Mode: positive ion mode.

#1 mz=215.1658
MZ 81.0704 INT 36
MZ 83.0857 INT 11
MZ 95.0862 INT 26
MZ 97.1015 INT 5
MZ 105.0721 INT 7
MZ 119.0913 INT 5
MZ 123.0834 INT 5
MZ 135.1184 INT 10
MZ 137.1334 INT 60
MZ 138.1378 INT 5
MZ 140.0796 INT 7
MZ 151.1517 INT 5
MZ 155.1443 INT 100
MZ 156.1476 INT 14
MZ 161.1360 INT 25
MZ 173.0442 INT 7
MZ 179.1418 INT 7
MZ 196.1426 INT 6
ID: Best ion formula, uncertain: C12H23O3+. This spectrum alone may not be enough to confirm it. RT = 3.7 min.
Annotated peaks: 155.1443 C10H19O+ (loss of C2H4O2); 137.1334 C10H17+ (loss of C2H6O3); 135.1184 C10H15+ (loss of C2H8O3); 97.1015 C7H13+; 95.0862 C7H11+; 83.0857 C6H11+; 81.0704 C6H9+

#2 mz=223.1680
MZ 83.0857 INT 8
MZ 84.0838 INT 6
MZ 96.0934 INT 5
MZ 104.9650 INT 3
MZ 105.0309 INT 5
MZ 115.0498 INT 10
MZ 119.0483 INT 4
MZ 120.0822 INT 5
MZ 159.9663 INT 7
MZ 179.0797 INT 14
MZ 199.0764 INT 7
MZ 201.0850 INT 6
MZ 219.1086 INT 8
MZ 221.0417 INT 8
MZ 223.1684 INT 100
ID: Low-mass fragments fit 83.0857 C6H11+. RT = 3.8 min

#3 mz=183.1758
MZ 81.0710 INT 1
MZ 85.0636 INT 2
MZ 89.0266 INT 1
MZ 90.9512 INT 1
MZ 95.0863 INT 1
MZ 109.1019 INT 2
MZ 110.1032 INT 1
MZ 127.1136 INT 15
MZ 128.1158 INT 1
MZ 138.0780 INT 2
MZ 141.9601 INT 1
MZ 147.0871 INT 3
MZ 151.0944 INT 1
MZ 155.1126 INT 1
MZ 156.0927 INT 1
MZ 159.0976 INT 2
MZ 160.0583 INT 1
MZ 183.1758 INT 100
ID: Best ion formula, uncertain: C12H23O+. Possibly formed in the source. RT = 3.8 min

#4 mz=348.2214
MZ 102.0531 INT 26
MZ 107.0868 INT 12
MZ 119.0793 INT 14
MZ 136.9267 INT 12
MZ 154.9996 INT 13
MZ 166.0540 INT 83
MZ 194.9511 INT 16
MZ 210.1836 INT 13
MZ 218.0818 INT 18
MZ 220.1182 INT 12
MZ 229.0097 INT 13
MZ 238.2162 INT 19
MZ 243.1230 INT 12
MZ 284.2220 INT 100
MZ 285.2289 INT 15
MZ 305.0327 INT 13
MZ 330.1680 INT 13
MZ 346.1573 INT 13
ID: Ion C17H34NO4S+, likely [M+H]+ of C17H33NO4S; structure open. RT = 3.8 min

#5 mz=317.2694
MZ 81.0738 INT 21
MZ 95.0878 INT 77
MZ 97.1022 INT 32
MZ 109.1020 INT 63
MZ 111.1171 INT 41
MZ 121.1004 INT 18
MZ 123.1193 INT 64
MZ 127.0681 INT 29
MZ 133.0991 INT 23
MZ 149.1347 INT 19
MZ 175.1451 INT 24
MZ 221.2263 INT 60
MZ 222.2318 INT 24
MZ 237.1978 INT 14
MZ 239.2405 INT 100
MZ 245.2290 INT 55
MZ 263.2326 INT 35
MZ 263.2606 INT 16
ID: Best ion formula, uncertain: C18H37O4+. Much of the strong signal is not assigned to this ion. RT = 4.4 min

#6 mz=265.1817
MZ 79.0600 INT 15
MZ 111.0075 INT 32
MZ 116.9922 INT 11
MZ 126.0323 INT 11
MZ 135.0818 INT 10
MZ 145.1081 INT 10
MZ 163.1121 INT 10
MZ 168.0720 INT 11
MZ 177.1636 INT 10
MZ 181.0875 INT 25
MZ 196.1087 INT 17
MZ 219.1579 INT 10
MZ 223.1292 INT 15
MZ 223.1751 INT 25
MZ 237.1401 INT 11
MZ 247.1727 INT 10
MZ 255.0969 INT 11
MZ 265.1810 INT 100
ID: Best ion formula, uncertain: C16H25O3+. RT = 4.7 min

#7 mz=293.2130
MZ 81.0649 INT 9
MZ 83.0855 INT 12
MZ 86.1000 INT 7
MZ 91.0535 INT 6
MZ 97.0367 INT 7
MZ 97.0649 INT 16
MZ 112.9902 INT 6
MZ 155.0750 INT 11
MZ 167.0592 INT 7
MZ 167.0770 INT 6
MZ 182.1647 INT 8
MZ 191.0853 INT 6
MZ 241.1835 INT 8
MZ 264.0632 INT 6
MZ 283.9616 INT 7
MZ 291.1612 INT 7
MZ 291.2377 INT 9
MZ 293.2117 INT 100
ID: Best ion formula, uncertain: C18H29O3+. RT = 5.0 min

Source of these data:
Study organism: Homo sapiens
MS platform: maXis
Sample: material: culture supernatant; setting: anaerobic; medium: tryptic soy broth; strain: Clostridium hathewayi WAL-18680; extract: SPE, 100% methanol elution; method: C18 reverse phase, positive ESI, maXis Impact HD
Data set: HMP cultures full set
Keywords: bacteria, cultures, gut
